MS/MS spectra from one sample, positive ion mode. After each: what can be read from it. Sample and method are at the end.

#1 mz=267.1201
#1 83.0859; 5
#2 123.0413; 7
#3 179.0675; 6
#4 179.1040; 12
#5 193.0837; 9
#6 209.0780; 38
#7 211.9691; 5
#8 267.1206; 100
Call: Best ion formula, uncertain: C12H20NaO5+. Eluted at 512 s.
Peak formulas, by exact mass: 83.0859 C6H11+ loss of C6H9NaO5; 123.0413 C5H8NaO2+ loss of C7H12O3; 179.0675 C8H12NaO3+ loss of C4H8O2; 179.1040 C9H16NaO2+ loss of C3H4O3; 193.0837 C9H14NaO3+ loss of C3H6O2; 209.0780 C9H14NaO4+ loss of C3H6O; 267.1206 C12H20NaO5+ (precursor)

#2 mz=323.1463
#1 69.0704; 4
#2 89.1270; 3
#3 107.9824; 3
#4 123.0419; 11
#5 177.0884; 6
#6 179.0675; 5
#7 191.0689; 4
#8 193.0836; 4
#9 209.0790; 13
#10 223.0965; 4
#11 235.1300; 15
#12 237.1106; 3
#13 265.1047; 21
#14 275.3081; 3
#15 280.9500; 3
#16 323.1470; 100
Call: Likely formula C15H24O6 ([M+Na]+, ion C15H24NaO6+). Eluted at 494 s.
Peak formulas, by exact mass: 69.0704 C5H9+; 123.0419 C5H8NaO2+; 177.0884 C9H14NaO2+ loss of C6H10O4; 179.0675 C8H12NaO3+ loss of C7H12O3; 191.0689 C9H12NaO3+ loss of C6H12O3; 193.0836 C9H14NaO3+ loss of C6H10O3; 209.0790 C9H14NaO4+ loss of C6H10O2; 223.0965 C12H15O4+ loss of C3H9NaO2; 235.1300 C12H20NaO3+ loss of C3H4O3; 237.1106 C11H18NaO4+ loss of C4H6O2; 265.1047 C12H18NaO5+ loss of C3H6O; 323.1470 C15H24NaO6+ (precursor)

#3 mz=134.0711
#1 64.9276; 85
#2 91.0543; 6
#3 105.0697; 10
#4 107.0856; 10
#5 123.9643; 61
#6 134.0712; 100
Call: Ion formula C7H8N3+; adduct and structure open. Some main peaks are unassigned, so the spectrum may be mixed. Eluted at 516 s.

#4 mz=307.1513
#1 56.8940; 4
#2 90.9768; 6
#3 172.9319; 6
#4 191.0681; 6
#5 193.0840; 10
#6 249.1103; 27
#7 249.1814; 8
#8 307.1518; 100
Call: Likely formula C15H24O5 ([M+Na]+, ion C15H24NaO5+). Eluted at 517 s.
Peak formulas, by exact mass: 191.0681 C9H12NaO3+ loss of C6H12O2; 193.0840 C9H14NaO3+ loss of C6H10O2; 249.1103 C12H18NaO4+ loss of C3H6O; 307.1518 C15H24NaO5+ (precursor)

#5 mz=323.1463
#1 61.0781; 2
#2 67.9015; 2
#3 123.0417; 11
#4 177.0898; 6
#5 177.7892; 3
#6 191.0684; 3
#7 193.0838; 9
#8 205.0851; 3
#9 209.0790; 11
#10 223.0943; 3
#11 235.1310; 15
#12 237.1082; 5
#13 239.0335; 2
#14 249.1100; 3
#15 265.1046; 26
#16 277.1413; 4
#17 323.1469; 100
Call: Likely formula C15H24O6 ([M+Na]+, ion C15H24NaO6+). Eluted at 524 s.
Peak formulas, by exact mass: 123.0417 C5H8NaO2+; 191.0684 C9H12NaO3+ loss of C6H12O3; 193.0838 C9H14NaO3+ loss of C6H10O3; 205.0851 C12H13O3+ loss of C3H11NaO3; 209.0790 C9H14NaO4+ loss of C6H10O2; 223.0943 C10H16NaO4+ loss of C5H8O2; 235.1310 C12H20NaO3+ loss of C3H4O3; 249.1100 C12H18NaO4+ loss of C3H6O2; 265.1046 C12H18NaO5+ loss of C3H6O; 277.1413 C14H22NaO4+ loss of CH2O2; 323.1469 C15H24NaO6+ (precursor)

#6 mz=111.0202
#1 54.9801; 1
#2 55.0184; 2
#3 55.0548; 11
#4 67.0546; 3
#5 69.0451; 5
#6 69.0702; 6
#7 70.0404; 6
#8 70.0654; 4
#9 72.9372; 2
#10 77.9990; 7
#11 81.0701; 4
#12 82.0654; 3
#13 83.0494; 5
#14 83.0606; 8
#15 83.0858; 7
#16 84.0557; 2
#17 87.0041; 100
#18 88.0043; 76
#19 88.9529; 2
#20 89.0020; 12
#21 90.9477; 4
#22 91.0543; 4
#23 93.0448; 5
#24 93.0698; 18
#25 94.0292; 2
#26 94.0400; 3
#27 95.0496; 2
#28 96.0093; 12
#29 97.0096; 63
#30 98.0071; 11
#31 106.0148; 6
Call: Unknown. Eluted at 495 s.

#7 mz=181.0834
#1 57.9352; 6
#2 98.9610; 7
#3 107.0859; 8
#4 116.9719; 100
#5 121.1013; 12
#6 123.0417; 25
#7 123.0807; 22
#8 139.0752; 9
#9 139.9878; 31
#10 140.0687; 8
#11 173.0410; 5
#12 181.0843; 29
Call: Best ion formula, uncertain: C8H14NaO3+. May be an in-source fragment. Some main peaks are unassigned, so the spectrum may be mixed. Eluted at 523 s.

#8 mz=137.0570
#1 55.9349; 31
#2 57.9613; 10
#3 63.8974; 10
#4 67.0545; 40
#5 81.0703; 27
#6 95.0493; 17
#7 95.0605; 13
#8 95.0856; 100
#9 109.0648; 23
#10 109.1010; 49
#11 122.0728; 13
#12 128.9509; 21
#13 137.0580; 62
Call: Best ion formula, uncertain: C6H10NaO2+. May be an in-source fragment. Eluted at 504 s.

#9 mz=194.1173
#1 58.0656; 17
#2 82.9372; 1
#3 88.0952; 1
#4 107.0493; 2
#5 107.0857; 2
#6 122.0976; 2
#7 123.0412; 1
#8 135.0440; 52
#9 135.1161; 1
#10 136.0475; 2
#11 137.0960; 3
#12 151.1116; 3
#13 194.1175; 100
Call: [M]+ of C11H16NO2; best candidate, uncertain: (4-carboxyphenyl)methyl-trimethylazanium, C[N+](C)(C)Cc1ccc(C(=O)O)cc1. Eluted at 502 s.
Candidates for C11H16NO2 [M]+, with the chance of each: 56% (4-carboxyphenyl)methyl-trimethylazanium, C[N+](C)(C)Cc1ccc(C(=O)O)cc1; 6% (3-carboxyphenyl)methyl-trimethylazanium, C[N+](C)(C)Cc1cccc(C(=O)O)c1; 38% something else
Peak formulas, by exact mass: 58.0656 C3H8N+ loss of C8H8O2; 107.0493 C7H7O+ loss of C4H9NO; 135.0440 C8H7O2+ loss of C3H9N; 137.0960 C9H13O+ loss of C2H3NO; 151.1116 C10H15O+ loss of HNCO; 194.1175 C11H16NO2+ (precursor)

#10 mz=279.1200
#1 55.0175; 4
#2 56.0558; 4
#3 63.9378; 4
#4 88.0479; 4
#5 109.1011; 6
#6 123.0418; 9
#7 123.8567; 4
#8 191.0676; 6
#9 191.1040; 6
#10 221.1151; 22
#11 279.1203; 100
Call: Best ion formula, uncertain: C13H20NaO5+. This scan alone may not settle the call. Eluted at 509 s.
Peak formulas, by exact mass: 55.0175 C3H3O+; 109.1011 C8H13+ loss of C5H7NaO5; 123.0418 C5H8NaO2+ loss of C8H12O3; 191.0676 C9H12NaO3+ loss of C4H8O2; 191.1040 C10H16NaO2+ loss of C3H4O3; 221.1151 C11H18NaO3+ loss of C2H2O2; 279.1203 C13H20NaO5+ (precursor)

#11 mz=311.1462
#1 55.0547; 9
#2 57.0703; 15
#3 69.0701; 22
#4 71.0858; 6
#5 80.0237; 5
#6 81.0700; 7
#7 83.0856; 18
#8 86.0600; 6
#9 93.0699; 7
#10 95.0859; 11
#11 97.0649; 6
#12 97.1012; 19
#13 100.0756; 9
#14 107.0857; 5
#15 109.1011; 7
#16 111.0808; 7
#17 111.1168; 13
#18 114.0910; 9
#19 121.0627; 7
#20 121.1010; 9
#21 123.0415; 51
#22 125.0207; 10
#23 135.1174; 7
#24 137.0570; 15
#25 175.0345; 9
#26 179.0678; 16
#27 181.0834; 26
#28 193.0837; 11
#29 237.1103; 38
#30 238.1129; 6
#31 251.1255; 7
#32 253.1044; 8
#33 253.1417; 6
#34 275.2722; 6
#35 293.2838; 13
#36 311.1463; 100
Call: Likely formula C14H24O6 ([M+Na]+, ion C14H24NaO6+). This scan alone may not settle the call. Eluted at 506 s.
Peak formulas, by exact mass: 55.0547 C4H7+; 57.0703 C4H9+; 69.0701 C5H9+; 71.0858 C5H11+; 81.0700 C6H9+; 83.0856 C6H11+; 93.0699 C7H9+; 95.0859 C7H11+; 97.0649 C6H9O+; 97.1012 C7H13+; 107.0857 C8H11+; 109.1011 C8H13+; 111.0808 C7H11O+; 111.1168 C8H15+; 121.0627 C6H10NaO+ loss of C8H14O5; 121.1010 C9H13+ loss of C5H11NaO6; 123.0415 C5H8NaO2+ loss of C9H16O4; 125.0207 C4H6NaO3+ loss of C10H18O3; 135.1174 C10H15+ loss of C4H9NaO6; 137.0570 C6H10NaO2+ loss of C8H14O4; 179.0678 C8H12NaO3+ loss of C6H12O3; 181.0834 C8H14NaO3+ loss of C6H10O3; 193.0837 C9H14NaO3+ loss of C5H10O3; 237.1103 C11H18NaO4+ loss of C3H6O2; 251.1255 C12H20NaO4+ loss of C2H4O2; 253.1044 C11H18NaO5+ loss of C3H6O; 253.1417 C12H22NaO4+ loss of C2H2O2; 311.1463 C14H24NaO6+ (precursor)

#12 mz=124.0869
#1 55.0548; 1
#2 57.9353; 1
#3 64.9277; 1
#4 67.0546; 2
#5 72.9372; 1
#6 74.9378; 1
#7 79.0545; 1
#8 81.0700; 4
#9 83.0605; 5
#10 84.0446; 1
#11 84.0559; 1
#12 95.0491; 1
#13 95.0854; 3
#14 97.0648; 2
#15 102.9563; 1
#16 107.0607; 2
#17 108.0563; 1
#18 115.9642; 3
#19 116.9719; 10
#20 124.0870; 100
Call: Ion formula C6H10N3+; adduct and structure open. Eluted at 497 s.

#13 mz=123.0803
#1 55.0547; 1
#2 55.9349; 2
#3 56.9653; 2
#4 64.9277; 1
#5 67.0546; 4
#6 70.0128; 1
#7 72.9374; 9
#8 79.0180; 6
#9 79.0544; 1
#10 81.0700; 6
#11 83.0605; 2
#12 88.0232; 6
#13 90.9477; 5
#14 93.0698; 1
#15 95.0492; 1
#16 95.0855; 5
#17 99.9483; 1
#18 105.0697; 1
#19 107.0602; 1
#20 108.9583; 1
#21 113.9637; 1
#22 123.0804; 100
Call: Likely formula C8H10O ([M+H]+, ion C8H11O+). Eluted at 497 s.

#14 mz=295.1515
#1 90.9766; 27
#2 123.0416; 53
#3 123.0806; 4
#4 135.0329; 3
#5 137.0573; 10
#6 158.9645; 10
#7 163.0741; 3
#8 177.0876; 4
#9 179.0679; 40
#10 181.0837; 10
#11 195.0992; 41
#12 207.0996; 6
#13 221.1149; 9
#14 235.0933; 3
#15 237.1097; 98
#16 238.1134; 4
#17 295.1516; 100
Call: Best ion formula, uncertain: C14H24NaO5+. Eluted at 522 s.
Peak formulas, by exact mass: 123.0416 C5H8NaO2+ loss of C9H16O3; 137.0573 C6H10NaO2+ loss of C8H14O3; 179.0679 C8H12NaO3+ loss of C6H12O2; 181.0837 C8H14NaO3+ loss of C6H10O2; 195.0992 C9H16NaO3+ loss of C5H8O2; 207.0996 C10H16NaO3+ loss of C4H8O2; 221.1149 C11H18NaO3+ loss of C3H6O2; 237.1097 C11H18NaO4+ loss of C3H6O; 295.1516 C14H24NaO5+ (precursor)

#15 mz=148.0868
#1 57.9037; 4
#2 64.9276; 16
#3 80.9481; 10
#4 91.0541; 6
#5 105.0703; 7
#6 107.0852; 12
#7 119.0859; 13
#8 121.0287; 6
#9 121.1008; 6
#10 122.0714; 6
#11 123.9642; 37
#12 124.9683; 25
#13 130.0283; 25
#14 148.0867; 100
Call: Best ion formula, uncertain: C8H10N3+. This scan alone may not settle the call. Some main peaks are unassigned, so the spectrum may be mixed. Eluted at 495 s.

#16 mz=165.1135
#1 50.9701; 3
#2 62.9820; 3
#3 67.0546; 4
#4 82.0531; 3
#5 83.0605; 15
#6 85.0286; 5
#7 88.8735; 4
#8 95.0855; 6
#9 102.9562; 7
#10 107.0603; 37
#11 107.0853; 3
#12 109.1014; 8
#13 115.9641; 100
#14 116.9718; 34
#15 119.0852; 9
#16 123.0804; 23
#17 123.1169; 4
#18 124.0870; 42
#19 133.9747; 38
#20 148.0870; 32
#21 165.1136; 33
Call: Best ion formula, uncertain: C8H13N4+. Eluted at 497 s.

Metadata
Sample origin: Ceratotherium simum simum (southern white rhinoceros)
Mass spectrometer: Q Exactive
Sex: female
Health: healthy
Latitude and longitude as deposited: 32.88 N, 117.23 W
Extract: methanol-water (1:1)
Setting: zoo
Material: feces
Method: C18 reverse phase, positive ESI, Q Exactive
Project: SD Zoo - Rhino fecal samples 2019
Keywords: Rhino, fecal
